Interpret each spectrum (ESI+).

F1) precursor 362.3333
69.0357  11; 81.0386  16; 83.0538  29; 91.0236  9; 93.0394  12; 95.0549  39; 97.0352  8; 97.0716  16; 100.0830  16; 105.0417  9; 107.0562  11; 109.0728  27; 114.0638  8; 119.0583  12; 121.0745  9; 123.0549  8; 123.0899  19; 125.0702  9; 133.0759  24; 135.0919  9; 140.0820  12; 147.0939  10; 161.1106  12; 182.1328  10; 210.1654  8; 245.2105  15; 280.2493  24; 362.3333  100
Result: Fragments with one fitting formula: 140.0820 C6H10N3O+, 135.0919 C8H11N2+, 133.0759 C8H9N2+, 123.0549 C6H7N2O+. Eluted at 311 s.

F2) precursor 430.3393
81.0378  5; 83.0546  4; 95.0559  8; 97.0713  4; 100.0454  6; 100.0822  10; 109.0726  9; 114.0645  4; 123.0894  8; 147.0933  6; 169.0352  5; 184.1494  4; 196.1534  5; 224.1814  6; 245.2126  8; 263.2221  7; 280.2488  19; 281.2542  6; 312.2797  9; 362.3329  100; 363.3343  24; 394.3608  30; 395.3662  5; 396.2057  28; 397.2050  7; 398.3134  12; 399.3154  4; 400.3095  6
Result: Neutral losses: CH4O to 398.3134, HCl to 394.3608. Eluted at 318 s.

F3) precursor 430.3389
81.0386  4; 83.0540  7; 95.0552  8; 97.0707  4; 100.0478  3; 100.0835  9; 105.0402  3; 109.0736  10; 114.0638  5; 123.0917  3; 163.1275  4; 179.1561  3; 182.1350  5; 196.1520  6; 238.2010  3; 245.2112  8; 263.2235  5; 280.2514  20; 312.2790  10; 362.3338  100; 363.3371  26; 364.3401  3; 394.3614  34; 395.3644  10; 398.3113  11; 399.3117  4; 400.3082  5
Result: Neutral losses: CH4O to 398.3113, HCl to 394.3614. Eluted at 321 s.

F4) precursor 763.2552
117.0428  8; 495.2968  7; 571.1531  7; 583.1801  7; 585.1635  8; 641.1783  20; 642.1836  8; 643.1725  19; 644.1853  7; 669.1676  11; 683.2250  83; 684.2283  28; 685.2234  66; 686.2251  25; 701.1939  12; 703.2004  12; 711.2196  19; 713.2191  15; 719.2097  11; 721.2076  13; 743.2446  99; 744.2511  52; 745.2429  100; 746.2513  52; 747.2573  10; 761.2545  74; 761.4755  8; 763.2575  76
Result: Neutral losses: H2O to 745.2429, C3H6 to 721.2076. Eluted at 324 s.

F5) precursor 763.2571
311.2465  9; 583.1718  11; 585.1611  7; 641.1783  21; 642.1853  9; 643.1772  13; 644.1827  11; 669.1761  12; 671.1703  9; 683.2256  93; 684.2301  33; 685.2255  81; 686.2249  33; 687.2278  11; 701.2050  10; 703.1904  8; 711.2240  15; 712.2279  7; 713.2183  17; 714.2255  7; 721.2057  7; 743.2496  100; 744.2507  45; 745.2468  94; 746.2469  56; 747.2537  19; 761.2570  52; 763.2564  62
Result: Neutral losses: H2O to 745.2468, HF to 743.2496. Eluted at 325 s.

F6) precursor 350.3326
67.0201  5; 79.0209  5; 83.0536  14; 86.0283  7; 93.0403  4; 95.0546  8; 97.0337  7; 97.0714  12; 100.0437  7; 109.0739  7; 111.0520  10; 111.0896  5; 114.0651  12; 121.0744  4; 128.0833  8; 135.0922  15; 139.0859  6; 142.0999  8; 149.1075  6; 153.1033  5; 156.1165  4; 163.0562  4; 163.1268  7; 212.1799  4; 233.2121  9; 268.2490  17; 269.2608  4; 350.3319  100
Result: Fragments with one fitting formula: 149.1075 C9H13N2+, 135.0922 C8H11N2+. Eluted at 330 s.

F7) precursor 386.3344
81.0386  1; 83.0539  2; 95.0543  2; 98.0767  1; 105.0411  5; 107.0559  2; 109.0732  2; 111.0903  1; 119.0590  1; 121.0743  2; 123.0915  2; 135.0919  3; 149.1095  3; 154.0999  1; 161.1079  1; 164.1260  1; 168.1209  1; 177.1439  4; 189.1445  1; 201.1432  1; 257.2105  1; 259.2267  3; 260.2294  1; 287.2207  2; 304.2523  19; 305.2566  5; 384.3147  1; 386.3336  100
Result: Fragments with one fitting formula: 161.1079 C10H13N2+, 135.0919 C8H11N2+, 123.0915 C7H11N2+. Eluted at 332 s.

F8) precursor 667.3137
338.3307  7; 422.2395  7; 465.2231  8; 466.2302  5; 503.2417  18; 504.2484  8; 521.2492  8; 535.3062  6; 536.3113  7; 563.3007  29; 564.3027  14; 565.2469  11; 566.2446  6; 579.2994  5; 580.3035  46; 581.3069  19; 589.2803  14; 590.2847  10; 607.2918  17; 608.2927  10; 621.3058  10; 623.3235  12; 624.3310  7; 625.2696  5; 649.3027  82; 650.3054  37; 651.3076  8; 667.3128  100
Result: Tentative composition C38H43N4O7+. Eluted at 337 s.
Peaks: 465.2231: C35H29O+ | 503.2417: C31H35O6+ | 504.2484: C29H34N3O5+ | 565.2469: C35H35NO6+• | 566.2446: C37H32N3O3+ | 589.2803: C36H37N4O4+ (C2H6O3 lost) | 590.2847: C33H40N3O7+ (C5H3N lost) | 607.2918: C36H39N4O5+ (C2H4O2 lost) | 621.3058: C37H41N4O5+ (CH2O2 lost) | 623.3235: C37H43N4O5+ (CO2 lost) | 649.3027: C38H41N4O6+ (H2O lost) | 667.3128: C38H43N4O7+ precursor

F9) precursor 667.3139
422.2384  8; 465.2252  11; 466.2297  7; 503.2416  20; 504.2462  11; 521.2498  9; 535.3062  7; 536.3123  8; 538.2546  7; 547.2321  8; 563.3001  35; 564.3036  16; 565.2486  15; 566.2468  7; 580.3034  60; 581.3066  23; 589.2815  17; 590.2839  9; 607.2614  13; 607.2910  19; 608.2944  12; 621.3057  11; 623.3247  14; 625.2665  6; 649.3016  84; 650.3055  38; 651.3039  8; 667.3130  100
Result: Tentative composition C38H43N4O7+. Eluted at 339 s.

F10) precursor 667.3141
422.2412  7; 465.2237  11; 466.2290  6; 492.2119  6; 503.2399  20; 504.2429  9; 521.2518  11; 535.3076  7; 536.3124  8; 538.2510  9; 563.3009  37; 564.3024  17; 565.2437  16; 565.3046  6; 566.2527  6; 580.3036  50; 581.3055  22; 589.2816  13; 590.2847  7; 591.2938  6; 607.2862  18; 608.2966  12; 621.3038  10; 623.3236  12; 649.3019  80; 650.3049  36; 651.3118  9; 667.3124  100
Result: Tentative composition C38H43N4O7+. Eluted at 342 s.
Peaks: 492.2119: C27H30N3O6+ | 503.2399: C29H33N3O5+• | 535.3076: C34H39N4O2+ | 538.2510: C36H32N3O2+ | 565.2437: C33H33N4O5+ | 566.2527: C35H36NO6+ | 589.2816: C36H37N4O4+ (C2H6O3 lost) | 590.2847: C33H40N3O7+ (C5H3N lost) | 623.3236: C37H43N4O5+ (CO2 lost) | 649.3019: C38H41N4O6+ (H2O lost) | 667.3124: C38H43N4O7+ precursor

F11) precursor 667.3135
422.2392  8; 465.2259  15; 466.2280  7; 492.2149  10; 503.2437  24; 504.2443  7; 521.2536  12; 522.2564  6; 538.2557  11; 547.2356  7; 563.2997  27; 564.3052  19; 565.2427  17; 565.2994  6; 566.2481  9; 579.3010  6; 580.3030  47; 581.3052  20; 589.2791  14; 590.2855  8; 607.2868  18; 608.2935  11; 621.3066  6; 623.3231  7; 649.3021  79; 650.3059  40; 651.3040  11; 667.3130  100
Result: Tentative composition C38H43N4O7+. Eluted at 344 s.

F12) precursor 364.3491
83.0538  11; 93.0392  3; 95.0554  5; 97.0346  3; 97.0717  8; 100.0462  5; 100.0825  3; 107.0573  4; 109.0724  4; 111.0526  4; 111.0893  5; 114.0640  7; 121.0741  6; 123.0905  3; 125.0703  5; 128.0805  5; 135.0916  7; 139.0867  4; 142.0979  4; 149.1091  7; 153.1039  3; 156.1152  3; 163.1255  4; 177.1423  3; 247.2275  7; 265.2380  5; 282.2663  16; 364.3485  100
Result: Fragments with one fitting formula: 139.0867 C7H11N2O+, 135.0916 C8H11N2+. Eluted at 345 s.

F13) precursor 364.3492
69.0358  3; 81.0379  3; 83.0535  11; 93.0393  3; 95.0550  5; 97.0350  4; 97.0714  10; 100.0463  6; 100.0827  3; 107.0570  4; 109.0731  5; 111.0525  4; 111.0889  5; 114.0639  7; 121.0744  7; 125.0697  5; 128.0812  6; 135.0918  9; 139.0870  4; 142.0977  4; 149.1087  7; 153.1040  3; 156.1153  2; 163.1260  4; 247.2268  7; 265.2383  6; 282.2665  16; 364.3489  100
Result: Fragments with one fitting formula: 142.0977 C6H12N3O+, 139.0870 C7H11N2O+, 135.0918 C8H11N2+, 128.0812 C5H10N3O+. Eluted at 346 s.

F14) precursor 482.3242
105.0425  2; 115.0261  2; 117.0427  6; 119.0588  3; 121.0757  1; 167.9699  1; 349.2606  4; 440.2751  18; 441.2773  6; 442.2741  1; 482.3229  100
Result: Neutral losses: C3H6 to 440.2751. Fragments with one fitting formula: 121.0757 C7H9N2+. Eluted at 347 s.

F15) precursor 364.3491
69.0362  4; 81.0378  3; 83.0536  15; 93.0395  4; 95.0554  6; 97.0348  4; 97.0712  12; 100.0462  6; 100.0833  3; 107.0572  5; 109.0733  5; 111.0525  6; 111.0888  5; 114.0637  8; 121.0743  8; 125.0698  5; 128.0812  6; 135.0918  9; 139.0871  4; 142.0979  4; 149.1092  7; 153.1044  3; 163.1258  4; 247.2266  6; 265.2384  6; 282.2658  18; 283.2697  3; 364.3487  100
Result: Fragments with one fitting formula: 139.0871 C7H11N2O+, 135.0918 C8H11N2+, 128.0812 C5H10N3O+. Eluted at 348 s.

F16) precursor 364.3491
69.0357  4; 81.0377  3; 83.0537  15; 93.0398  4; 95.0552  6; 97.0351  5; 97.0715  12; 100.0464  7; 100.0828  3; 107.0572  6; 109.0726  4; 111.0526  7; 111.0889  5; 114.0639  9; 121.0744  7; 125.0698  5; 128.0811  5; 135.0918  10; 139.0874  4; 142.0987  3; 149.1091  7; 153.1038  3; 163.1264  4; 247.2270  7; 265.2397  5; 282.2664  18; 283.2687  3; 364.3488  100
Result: Fragments with one fitting formula: 135.0918 C8H11N2+. Eluted at 349 s.

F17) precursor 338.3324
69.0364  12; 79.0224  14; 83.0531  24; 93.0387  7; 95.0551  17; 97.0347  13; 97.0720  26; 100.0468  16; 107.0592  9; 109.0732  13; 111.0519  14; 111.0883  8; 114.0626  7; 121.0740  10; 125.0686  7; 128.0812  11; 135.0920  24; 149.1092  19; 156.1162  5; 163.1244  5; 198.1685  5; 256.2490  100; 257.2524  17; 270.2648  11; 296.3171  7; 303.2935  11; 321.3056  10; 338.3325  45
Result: Fragments with one fitting formula: 135.0920 C8H11N2+, 128.0812 C5H10N3O+. Eluted at 353 s.

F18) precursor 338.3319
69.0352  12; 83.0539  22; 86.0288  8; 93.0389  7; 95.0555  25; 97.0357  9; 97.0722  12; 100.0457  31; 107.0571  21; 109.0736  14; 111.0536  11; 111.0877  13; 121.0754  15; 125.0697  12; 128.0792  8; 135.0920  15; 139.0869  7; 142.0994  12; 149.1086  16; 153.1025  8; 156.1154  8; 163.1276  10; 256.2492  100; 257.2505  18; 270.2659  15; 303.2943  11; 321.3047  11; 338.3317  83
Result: Neutral losses: NH3 to 321.3047, H2O + NH3 to 303.2943. Fragments with one fitting formula: 135.0920 C8H11N2+. Eluted at 355 s.

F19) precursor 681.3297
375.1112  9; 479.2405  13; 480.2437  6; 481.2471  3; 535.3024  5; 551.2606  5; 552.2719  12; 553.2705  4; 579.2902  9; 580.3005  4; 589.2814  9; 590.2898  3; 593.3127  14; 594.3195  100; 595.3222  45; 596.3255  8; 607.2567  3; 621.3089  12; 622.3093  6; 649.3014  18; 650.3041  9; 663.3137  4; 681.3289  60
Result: Neutral losses: CH4O to 649.3014, C2H4O2 to 621.3089. Eluted at 356 s.

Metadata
Source: Moorena bouillonii
Mass spectrometer: impact HD
This injection: latitude and longitude as deposited: 13.60 N, 144.84 E; shrimp association: shrimp; setting: Guam; extract: dichloromethane-methanol (2:1); material: cyanobacterial biomass
Dataset: Moorena bouillonii extracts
